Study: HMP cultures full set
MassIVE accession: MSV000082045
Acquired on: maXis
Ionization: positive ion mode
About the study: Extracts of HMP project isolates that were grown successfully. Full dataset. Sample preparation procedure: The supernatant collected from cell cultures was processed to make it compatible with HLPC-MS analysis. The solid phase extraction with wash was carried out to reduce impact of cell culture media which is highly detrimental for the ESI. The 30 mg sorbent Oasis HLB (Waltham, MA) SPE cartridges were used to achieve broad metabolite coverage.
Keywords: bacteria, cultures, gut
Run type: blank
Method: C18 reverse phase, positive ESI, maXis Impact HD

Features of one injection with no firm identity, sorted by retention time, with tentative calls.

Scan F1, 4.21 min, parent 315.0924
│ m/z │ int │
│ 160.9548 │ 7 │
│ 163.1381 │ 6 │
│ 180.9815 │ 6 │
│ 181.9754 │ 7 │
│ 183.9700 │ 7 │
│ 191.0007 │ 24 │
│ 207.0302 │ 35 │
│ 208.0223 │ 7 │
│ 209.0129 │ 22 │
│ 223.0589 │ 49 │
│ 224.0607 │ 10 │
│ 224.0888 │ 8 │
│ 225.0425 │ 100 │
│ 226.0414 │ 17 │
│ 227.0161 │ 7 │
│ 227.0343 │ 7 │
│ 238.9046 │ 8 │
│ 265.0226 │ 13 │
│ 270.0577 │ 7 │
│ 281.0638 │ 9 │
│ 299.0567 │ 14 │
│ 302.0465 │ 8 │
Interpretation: Reads as siloxane background ion. (p = 0.95)

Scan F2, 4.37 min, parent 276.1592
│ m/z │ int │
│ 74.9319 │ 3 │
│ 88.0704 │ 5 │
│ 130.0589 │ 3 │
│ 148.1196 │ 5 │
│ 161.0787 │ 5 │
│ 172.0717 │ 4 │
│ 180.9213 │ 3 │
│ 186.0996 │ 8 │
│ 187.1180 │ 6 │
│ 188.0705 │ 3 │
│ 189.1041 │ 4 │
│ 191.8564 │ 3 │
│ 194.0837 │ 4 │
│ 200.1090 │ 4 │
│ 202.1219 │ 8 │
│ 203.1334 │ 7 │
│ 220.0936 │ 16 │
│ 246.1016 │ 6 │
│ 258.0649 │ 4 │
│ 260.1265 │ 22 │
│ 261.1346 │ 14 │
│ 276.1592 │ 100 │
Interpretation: Ion C16H22NO3+, likely [M+H]+ of C16H21NO3; structure open.

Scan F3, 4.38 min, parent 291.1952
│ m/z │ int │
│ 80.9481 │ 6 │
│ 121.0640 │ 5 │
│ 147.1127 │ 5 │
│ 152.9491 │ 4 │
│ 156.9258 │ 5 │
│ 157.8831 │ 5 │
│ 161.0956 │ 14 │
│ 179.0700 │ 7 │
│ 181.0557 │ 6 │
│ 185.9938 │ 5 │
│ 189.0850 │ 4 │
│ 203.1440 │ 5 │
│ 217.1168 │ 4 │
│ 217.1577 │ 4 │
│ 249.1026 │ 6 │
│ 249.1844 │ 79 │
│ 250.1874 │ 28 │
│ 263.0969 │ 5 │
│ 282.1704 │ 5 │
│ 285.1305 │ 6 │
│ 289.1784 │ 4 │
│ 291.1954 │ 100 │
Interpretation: Ion C18H27O3+, likely [M+H]+ of C18H26O3; structure open. (p = 0.80).
Peaks:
  m/z 121.0640 C8H9O+
  m/z 161.0956 C11H13O+
  m/z 179.0700 C10H11O3+
  m/z 203.1440 C14H19O+
  m/z 217.1577 C15H21O+
  m/z 249.1844 C16H25O2+
  m/z 291.1954 C18H27O3+ (precursor)

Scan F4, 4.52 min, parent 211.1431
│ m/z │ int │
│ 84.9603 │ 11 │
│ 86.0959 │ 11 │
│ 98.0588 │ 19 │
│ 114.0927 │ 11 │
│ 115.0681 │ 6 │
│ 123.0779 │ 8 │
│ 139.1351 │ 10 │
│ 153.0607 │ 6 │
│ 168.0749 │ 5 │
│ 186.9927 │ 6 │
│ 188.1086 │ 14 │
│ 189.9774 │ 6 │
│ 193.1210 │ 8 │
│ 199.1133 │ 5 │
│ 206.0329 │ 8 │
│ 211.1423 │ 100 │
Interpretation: Ion formula probably C11H19N2O2+.

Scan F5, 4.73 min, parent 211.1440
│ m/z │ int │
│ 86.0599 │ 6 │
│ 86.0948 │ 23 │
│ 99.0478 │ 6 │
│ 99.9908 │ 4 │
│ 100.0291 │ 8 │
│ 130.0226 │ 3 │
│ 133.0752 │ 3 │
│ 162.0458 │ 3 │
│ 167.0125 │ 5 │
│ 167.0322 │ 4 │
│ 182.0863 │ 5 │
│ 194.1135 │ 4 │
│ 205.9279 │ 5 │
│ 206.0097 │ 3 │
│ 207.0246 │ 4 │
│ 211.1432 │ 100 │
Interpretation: Ion C11H19N2O2+, likely [M+H]+ of C11H18N2O2; structure open.

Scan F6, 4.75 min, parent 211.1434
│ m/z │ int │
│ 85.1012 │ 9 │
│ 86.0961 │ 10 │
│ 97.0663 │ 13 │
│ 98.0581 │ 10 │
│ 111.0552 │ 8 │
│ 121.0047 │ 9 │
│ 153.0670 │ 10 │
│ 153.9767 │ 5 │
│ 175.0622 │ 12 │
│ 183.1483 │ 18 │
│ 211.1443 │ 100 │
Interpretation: The ion is C11H19N2O2+. This scan alone may not settle the call.

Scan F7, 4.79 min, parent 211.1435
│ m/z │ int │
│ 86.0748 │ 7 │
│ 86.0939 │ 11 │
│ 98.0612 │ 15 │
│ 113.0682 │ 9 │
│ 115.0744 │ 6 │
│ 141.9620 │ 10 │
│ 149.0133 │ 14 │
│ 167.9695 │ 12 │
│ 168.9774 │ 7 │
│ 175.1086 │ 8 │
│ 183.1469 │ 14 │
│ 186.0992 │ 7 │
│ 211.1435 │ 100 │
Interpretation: Ion C11H19N2O2+, likely [M+H]+ of C11H18N2O2; structure open.

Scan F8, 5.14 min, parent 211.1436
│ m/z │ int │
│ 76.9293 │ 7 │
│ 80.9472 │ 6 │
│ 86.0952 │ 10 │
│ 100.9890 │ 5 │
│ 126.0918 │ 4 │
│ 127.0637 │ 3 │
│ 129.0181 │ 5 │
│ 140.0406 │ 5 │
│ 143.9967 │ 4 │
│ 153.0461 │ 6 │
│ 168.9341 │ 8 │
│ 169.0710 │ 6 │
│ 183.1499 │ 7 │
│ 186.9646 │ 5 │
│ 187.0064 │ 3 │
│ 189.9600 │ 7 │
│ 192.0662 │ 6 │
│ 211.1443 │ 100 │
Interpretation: Ion C11H19N2O2+, likely [M+H]+ of C11H18N2O2; structure open.

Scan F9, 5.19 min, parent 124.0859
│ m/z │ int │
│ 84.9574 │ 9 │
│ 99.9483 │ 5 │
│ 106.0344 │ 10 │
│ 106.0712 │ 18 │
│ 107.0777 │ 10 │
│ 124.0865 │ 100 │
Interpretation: Ion formula probably C6H10N3+. This scan alone may not settle the call.

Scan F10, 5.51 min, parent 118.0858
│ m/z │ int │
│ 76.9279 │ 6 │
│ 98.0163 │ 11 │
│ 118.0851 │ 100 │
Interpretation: Ion formula probably C5H12NO2+. This scan alone may not settle the call.

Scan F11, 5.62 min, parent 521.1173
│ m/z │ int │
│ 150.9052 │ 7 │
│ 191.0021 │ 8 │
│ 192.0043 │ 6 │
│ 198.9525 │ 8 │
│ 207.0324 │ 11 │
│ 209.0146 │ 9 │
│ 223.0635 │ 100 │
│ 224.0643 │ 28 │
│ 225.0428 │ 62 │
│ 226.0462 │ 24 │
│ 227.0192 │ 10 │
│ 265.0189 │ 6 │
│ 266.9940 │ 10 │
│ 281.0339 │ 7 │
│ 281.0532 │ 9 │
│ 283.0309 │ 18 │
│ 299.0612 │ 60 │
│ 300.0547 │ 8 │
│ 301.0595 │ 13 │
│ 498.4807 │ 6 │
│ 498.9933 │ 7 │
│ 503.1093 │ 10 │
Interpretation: Reads as siloxane background ion. This scan alone may not settle the call. (p = 0.93)

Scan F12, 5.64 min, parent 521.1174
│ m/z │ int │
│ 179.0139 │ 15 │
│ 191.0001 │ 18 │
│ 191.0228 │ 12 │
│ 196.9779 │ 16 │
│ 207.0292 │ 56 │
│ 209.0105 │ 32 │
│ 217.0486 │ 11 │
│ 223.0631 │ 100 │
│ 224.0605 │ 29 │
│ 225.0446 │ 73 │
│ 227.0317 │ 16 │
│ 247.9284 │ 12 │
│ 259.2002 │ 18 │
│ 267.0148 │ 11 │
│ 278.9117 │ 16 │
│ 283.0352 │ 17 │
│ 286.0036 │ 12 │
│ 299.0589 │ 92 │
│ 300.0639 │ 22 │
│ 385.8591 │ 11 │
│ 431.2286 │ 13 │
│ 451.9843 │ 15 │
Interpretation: Reads as siloxane background ion. This scan alone may not settle the call. (p = 0.93)

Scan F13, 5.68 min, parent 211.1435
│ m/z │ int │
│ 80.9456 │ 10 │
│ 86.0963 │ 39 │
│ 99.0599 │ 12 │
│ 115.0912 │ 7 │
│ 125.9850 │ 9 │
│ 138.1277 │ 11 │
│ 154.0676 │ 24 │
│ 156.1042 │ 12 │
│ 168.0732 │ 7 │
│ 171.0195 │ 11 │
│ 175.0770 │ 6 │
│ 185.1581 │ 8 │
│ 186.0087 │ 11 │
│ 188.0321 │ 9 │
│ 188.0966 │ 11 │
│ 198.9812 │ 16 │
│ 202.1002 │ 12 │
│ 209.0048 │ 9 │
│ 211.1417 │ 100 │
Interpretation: Ion C11H19N2O2+, likely [M+H]+ of C11H18N2O2; structure open.

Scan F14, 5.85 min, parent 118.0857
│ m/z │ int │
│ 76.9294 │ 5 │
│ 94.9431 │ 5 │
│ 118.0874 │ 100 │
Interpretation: The ion is C5H12NO2+. This scan alone may not settle the call.

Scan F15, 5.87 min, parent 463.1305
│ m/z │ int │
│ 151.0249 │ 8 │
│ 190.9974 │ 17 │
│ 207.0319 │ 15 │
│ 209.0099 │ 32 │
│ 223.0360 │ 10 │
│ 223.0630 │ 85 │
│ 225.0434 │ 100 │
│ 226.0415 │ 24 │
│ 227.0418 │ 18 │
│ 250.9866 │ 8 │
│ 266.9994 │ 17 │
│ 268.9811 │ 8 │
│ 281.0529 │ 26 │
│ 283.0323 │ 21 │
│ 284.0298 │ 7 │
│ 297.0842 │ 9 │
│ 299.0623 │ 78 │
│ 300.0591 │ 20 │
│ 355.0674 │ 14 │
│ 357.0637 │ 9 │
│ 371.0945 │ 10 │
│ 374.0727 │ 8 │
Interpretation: No confident formula. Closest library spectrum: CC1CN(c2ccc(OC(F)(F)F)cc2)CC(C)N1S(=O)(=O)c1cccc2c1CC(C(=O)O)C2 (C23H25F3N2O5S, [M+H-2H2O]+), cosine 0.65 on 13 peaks; too weak to name it.

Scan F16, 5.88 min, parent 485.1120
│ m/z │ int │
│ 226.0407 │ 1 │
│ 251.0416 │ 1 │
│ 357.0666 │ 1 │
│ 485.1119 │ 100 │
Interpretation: Ion formula probably C23H21F3N2NaO3S+. Another ion of the same compound would help confirm this. (p = 0.82)

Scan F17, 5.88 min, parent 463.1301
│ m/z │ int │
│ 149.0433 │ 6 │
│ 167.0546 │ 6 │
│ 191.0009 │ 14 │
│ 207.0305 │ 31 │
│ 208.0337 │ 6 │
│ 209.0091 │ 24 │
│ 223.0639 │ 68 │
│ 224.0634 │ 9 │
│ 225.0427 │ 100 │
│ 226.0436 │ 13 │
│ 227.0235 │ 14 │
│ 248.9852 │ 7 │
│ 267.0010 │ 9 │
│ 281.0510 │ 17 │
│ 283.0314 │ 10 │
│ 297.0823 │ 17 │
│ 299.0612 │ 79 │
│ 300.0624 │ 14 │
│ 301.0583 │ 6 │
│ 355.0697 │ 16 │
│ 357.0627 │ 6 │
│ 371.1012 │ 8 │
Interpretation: No confident formula. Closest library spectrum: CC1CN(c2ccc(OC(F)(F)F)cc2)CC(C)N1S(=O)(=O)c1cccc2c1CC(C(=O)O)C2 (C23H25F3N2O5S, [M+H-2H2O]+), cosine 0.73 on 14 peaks; too weak to name it.

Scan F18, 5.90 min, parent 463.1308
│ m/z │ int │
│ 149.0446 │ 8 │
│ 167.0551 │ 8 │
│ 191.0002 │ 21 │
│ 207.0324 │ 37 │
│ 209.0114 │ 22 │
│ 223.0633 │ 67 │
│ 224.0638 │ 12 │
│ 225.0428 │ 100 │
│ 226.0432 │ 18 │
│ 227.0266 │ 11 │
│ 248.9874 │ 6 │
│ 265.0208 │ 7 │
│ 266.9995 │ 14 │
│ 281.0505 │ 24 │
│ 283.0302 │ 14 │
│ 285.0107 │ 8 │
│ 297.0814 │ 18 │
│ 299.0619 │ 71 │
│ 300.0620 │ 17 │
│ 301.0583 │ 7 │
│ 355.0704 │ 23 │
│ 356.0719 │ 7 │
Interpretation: No confident formula. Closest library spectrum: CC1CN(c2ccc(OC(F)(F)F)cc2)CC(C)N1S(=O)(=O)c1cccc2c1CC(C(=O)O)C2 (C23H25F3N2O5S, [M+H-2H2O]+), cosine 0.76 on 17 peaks; too weak to name it.

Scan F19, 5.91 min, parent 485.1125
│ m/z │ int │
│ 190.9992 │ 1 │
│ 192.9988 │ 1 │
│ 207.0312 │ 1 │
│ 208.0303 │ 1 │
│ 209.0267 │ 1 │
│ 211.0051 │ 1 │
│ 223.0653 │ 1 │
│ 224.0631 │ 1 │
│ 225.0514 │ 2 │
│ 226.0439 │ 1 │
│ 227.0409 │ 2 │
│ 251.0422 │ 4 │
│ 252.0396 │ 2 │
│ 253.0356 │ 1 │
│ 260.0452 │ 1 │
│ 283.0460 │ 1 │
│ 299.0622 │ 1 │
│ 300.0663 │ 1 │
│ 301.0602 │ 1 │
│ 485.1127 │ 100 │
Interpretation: Ion formula probably C23H21F3N2NaO3S+. Another ion of the same compound would help confirm this. (p = 0.78).
Peaks:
  m/z 190.9992 C4H6F3O3S+
  m/z 207.0312 C11H5FN2Na+
  m/z 209.0267 C10H9O3S+
  m/z 485.1127 C23H21F3N2NaO3S+ (precursor)

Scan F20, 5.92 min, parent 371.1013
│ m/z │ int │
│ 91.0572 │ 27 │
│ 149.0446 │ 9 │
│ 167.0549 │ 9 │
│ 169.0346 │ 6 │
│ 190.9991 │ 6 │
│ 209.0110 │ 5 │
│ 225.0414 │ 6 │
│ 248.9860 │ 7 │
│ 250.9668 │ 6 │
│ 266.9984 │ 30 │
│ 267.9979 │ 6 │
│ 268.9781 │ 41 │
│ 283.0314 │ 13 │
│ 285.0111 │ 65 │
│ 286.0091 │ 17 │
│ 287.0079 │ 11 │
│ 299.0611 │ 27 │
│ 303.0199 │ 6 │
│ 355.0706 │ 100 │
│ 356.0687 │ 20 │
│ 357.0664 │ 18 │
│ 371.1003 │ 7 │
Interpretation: Reads as siloxane background ion. (p = 0.95)

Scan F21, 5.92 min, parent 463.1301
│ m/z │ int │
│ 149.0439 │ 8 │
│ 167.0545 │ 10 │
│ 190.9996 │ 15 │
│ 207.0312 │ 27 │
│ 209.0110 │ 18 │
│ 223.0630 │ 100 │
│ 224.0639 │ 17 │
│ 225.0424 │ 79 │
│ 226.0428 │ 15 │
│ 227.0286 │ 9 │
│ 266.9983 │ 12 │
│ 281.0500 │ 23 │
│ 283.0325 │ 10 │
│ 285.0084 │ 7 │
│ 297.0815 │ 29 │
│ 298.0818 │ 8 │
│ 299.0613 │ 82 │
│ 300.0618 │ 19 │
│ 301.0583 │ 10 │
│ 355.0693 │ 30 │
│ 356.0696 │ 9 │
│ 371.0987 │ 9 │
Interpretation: No confident formula. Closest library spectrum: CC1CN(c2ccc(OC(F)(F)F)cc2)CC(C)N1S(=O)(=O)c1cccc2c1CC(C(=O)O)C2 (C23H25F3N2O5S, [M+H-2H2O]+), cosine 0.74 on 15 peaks; too weak to name it.

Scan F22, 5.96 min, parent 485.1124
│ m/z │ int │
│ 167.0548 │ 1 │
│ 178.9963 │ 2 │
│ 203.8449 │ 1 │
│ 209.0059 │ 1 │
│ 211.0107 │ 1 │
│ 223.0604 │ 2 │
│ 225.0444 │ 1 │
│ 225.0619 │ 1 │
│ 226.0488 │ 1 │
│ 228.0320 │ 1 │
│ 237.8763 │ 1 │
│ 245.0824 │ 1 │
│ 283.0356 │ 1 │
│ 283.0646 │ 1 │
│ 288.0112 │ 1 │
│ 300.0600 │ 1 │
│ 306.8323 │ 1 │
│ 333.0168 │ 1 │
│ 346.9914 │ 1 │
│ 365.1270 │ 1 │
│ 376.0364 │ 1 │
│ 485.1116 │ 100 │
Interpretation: Ion formula probably C23H21F3N2NaO3S+. Another ion of the same compound would help confirm this. (p = 0.79)
